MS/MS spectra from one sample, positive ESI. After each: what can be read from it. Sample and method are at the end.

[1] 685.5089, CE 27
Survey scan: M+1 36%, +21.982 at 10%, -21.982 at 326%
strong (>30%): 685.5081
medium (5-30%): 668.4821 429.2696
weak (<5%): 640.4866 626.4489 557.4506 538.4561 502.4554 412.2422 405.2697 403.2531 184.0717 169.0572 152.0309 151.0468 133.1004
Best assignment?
Likely formula C39H70N2O6 ([M+Na]+, ion C39H70N2NaO6+). Class: Carboxylic acids and derivatives. Confidence 0.83. RT 9.8 min.
Peak assignments: 133.1004: C10H13+; 151.0468: C5H8N2NaO2+; 152.0309: C5H7NNaO3+; 169.0572: C5H10N2NaO3+; 184.0717: C10H11NNaO+; 403.2531: C21H36N2NaO4+; 412.2422: C23H35NNaO4+; 429.2696: C23H38N2NaO4+; 640.4866: C38H67NNaO5+ (loss of CH3NO); 668.4821: C39H67NNaO6+ (loss of NH3); 685.5081: precursor
Structure candidates for C39H70N2O6 [M+Na]+, most likely first: CCCCCC=CCC=CC(CCCCCCC(=O)NC(CCC(N)=O)C(=O)O)OC(=O)CCCCCCCCCCCCCCC (in silico) (11%); other (89%)

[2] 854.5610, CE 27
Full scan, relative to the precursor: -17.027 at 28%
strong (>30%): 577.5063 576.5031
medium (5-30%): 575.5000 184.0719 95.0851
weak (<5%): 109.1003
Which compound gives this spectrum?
Tentatively the lipid PI 34:2 (C43H79O13P, [M+NH4]+). The selected precursor is its M+2 isotope peak. Confidence 0.52. RT 9.9 min.

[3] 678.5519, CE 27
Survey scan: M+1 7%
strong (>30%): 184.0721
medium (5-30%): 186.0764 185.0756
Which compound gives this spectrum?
Candidate ion formulas, none certain: C36H77N3O6P+ 0.23. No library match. RT 10.0 min.

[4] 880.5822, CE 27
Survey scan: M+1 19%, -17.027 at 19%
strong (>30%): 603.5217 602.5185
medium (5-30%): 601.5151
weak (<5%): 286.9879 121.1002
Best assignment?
Probably PI 36:3, C45H81O13P, as [M+NH4]+. The selected precursor is its M+2 isotope peak. Confidence 0.90. RT 10.2 min.

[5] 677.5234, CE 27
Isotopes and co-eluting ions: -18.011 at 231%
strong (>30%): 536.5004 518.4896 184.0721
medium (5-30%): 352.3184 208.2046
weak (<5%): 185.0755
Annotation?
Best ion formula, uncertain: C36H74N2O7P+. This ion alone may not settle the call. Confidence 0.86. RT 10.5 min.
Peak assignments: 184.0721: C5H15NO4P+; 208.2046: C14H26N+; 352.3184: C22H42NO2+; 518.4896: C34H64NO2+; 536.5004: C34H66NO3+

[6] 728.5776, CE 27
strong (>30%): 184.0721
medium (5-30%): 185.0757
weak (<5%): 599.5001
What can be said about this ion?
Lipid SM 36:3;O2 (C41H79N2O6P, [M+H]+); chains and positions are not fixed. The selected precursor is its M+1 isotope peak. Confidence 0.91. RT 10.5 min.

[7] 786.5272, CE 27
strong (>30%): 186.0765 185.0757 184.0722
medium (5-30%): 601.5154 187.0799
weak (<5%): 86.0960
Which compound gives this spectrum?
Probably PS 36:3, C42H76NO10P, as [M+H]+. This scan alone may not settle the call. Confidence 0.83. The spectrum may be mixed. RT 10.5 min.
Peak assignments: 86.0960: C5H12N+; 184.0722: C5H15NO4P+; 186.0765: C8H12NO4+; 601.5154: C39H69O4+

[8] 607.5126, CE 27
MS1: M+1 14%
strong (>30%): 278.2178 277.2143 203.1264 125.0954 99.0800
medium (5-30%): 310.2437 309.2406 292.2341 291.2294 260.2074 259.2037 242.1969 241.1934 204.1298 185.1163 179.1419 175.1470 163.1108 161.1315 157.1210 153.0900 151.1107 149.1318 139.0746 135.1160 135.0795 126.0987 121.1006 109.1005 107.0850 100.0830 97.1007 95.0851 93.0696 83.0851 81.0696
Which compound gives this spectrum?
Likely formula C37H64O5 ([M+NH4]+, ion C37H68NO5+). The selected precursor is its M+1 isotope peak. Confidence 0.75. RT 10.8 min.

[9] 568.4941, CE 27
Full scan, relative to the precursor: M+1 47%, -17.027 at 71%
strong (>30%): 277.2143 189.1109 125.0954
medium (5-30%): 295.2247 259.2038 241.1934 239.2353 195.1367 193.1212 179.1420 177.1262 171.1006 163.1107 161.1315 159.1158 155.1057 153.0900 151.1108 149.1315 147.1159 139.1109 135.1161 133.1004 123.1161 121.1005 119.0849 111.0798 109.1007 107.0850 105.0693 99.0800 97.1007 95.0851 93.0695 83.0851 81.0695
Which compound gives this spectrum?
Best ion formula, uncertain: C34H66NO5+. Confidence 0.69. RT 10.8 min.
Peak assignments: 81.0695: C6H9+; 83.0851: C6H11+; 93.0695: C7H9+; 95.0851: C7H11+; 97.1007: C7H13+; 99.0800: C6H11O+; 105.0693: C8H9+; 107.0850: C8H11+; 109.1007: C8H13+; 111.0798: C7H11O+; 119.0849: C9H11+; 121.1005: C9H13+; 123.1161: C9H15+; 125.0954: C8H13O+; 133.1004: C10H13+; 135.1161: C10H15+; 139.1109: C9H15O+; 147.1159: C11H15+; 149.1315: C11H17+; 151.1108: C10H15O+; 153.0900: C9H13O2+; 155.1057: C9H15O2+; 159.1158: C12H15+; 161.1315: C12H17+; 163.1107: C11H15O+; 171.1006: C9H15O3+; 177.1262: C12H17O+; 179.1420: C12H19O+; 189.1109: C9H17O4+; 193.1212: C12H17O2+; 195.1367: C12H19O2+; 239.2353: C16H31O+; 241.1934: C18H25+; 259.2038: C18H27O+; 277.2143: C18H29O2+; 295.2247: C18H31O3+

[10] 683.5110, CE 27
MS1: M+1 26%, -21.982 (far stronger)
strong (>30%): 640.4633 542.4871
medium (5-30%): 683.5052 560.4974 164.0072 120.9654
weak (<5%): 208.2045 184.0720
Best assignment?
Tentatively the lipid PE-Cer 34:1;O2 (C36H73N2O6P, [M+Na]+). Confidence 0.59. RT 10.8 min.
Peak assignments: 164.0072: C2H8NNaO4P+; 542.4871: C34H65NNaO2+; 560.4974: C34H67NNaO3+; 640.4633: C34H68NNaO6P+ (loss of C2H5N); 683.5052: precursor

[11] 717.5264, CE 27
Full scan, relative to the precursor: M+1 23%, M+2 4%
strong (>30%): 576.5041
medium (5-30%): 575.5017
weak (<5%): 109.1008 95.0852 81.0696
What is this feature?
Lipid PE 34:2 (C39H74NO8P, [M+H]+); chains and positions are not fixed. The selected precursor is its M+1 isotope peak. Confidence 0.91. RT 10.9 min.

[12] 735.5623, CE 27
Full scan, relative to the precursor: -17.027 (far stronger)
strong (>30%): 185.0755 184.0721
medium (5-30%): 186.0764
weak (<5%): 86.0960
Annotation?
Candidate ion formulas, none certain: C39H80N2O8P+ 0.12. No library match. RT 11.1 min.

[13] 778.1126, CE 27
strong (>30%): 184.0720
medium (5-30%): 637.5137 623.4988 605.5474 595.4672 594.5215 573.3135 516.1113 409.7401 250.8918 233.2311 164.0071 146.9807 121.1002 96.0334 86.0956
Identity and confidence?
Small ions: 121.1002 C9H13+, 86.0956 C5H12N+. No formula scored well. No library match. RT 11.4 min.

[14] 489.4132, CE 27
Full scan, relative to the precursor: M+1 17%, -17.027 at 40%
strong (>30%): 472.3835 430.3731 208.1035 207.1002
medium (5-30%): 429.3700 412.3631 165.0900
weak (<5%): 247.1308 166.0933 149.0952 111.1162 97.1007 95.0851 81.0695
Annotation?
The ion is C31H54NO3+. The selected precursor is its M+1 isotope peak. RT 11.4 min.

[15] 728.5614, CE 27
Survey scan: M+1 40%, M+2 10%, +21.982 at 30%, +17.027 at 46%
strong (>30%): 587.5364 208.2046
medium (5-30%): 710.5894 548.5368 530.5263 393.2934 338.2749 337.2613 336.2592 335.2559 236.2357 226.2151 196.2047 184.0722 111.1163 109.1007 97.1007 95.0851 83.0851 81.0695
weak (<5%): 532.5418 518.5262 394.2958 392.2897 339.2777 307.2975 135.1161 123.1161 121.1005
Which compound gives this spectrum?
The ion is C41H79NO7P+. Class: Glycerophospholipids. This scan alone may not settle the call. Confidence 0.96. RT 11.5 min.
Peak assignments: 81.0695: C6H9+; 83.0851: C6H11+; 95.0851: C7H11+; 97.1007: C7H13+; 109.1007: C8H13+; 111.1163: C8H15+; 184.0722: C5H15NO4P+; 196.2047: C13H26N+; 208.2046: C14H26N+; 226.2151: C14H28NO+; 236.2357: C16H30N+; 335.2559: C21H35O3+; 394.2958: C23H40NO4+; 530.5263: C36H68NO+; 548.5368: C36H70NO2+; 587.5364: C39H71O3+

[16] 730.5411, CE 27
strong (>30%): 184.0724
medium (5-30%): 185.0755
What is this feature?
Best ion formula, uncertain: C40H77NO8P+. Class: Glycerophospholipids. Confidence 0.77. The spectrum may be mixed. RT 11.6 min.
Peak assignments: 184.0724: C5H15NO4P+

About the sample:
Species: Helicoverpa armigera
Mass spectrometer: Thermo Fusion Tribrid Orbitrap
Sample metadata: treatment: artificial diet with rCanPI-7 protease inhibitor; material: whole larvae; medium: artificial diet; method: positive mode; time: early response (0.5-6 h); chromatography: Reversed phase; ACQUITY UPLC HSS T3 (100 x 2.1mm,1.8um)
Study: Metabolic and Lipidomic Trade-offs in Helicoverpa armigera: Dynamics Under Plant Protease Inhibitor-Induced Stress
